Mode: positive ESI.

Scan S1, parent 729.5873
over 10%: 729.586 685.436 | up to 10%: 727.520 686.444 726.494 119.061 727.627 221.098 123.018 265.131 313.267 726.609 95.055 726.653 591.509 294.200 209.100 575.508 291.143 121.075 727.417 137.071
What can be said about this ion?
Low-mass fragments fit 137.071 C7H9N2O+, 119.061 C7H7N2+. tR 456 s.

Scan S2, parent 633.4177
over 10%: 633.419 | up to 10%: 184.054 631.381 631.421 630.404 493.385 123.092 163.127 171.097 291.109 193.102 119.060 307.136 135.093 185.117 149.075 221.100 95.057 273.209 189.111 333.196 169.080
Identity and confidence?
Low-mass fragments fit 123.092 C7H11N2+. tR 340 s.

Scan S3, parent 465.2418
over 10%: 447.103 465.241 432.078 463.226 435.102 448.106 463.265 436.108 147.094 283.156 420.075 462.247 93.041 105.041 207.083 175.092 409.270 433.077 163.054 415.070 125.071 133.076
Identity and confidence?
Low-mass fragments fit 133.076 C8H9N2+, 125.071 C6H9N2O+. tR 220 s.

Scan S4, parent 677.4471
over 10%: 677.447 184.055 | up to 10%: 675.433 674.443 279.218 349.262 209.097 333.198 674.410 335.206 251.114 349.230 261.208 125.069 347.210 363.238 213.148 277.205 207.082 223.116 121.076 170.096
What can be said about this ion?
Low-mass fragments fit 170.096 C12H12N+, 121.076 C7H9N2+. tR 337 s.

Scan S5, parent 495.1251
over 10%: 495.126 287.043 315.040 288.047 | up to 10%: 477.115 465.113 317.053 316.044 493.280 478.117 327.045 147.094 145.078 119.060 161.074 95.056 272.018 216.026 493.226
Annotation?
Ranked ion formulas (unconfirmed): C21H23N2O12+ (score 0.81, explains 70%). If right, neutral C21H22N2O12, [M+H]+. Assuming C21H23N2O12+: assigned ions: 477.115 C21H21N2O11+, 465.113 C20H21N2O11+. tR 241 s.

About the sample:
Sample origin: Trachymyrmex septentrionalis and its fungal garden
Instrument: impact HD
This injection: extract: dichloromethane:methanol 2:1; latitude and longitude as deposited: 34.70 N, 78.62 W; chamber: bottom; material: fungus garden
Project: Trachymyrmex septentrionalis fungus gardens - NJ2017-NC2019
